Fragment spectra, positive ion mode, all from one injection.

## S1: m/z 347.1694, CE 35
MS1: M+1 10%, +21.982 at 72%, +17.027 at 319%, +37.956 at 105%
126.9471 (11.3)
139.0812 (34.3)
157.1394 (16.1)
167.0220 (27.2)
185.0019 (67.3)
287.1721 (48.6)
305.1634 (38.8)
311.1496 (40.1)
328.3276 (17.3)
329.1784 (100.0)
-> Precursor loses 2 H2O to 311.1496. RT = 31.9 min

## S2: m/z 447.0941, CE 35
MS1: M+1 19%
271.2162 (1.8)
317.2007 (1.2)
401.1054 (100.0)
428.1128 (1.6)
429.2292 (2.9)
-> Candidate ion formulas, none certain: C12H24N4O10PS+ 0.08. RT = 32.2 min

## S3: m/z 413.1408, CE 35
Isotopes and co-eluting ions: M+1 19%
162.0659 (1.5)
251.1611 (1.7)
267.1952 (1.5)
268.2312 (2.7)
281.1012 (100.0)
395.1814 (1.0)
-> Likely N6-Threonylcarbamoyladenosine, CC(O)C(NC(=O)Nc1ncnc2c1ncn2C1OC(CO)C(O)C1O)C(=O)O (C15H20N6O8, [M+H]+). (p = 0.76). RT = 32.4 min.
Chance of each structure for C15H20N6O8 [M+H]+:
N6-Threonylcarbamoyladenosine, CC(O)C(NC(=O)Nc1ncnc2c1ncn2C1OC(CO)C(O)C1O)C(=O)O (0.76)
other (0.24)

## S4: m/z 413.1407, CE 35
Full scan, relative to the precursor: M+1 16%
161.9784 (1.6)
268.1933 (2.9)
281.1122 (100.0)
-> Likely N6-Threonylcarbamoyladenosine, CC(O)C(NC(=O)Nc1ncnc2c1ncn2C1OC(CO)C(O)C1O)C(=O)O (C15H20N6O8, [M+H]+). This scan alone may not settle the call. (p = 0.71). RT = 32.4 min.
Chance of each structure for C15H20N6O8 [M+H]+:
N6-Threonylcarbamoyladenosine, CC(O)C(NC(=O)Nc1ncnc2c1ncn2C1OC(CO)C(O)C1O)C(=O)O (0.71)
other (0.29)

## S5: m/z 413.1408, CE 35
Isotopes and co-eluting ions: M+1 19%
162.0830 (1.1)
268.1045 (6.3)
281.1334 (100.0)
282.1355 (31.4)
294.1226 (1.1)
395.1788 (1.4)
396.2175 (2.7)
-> Best ion formula, uncertain: C15H21N6O8+. This scan alone may not settle the call. RT = 32.7 min

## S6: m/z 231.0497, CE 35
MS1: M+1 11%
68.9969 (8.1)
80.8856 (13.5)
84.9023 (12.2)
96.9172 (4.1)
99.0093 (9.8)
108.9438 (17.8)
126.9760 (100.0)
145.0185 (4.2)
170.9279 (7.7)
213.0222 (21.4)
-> Likely inorganic or metal-containing ion. (p = 0.65). RT = 33.1 min

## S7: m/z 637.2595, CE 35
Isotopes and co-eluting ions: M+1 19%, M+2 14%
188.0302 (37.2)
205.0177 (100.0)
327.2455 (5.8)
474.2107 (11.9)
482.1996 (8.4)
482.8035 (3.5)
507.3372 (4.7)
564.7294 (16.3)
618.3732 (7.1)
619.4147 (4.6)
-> Candidate ion formulas, none certain: C22H45N4O15S+ 0.40. RT = 33.3 min

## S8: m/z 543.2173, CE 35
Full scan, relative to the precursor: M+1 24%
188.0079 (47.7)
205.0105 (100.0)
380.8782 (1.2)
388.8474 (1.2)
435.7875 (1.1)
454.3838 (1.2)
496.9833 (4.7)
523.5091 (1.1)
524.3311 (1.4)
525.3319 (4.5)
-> Candidate ion formulas, none certain: C27H36NaO10+ 0.22. RT = 33.5 min

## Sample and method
Listed for the study as a whole: Petroselinum crispum, blank sample
Instrument: LTQ-FT (Thermo Fisher Scientific)
This injection: treatment: cultivation shelf grown; cultivar: Paramount; organism: Petroselinum crispum; tissue: shoot
Study: LC-MS analysis of parsley
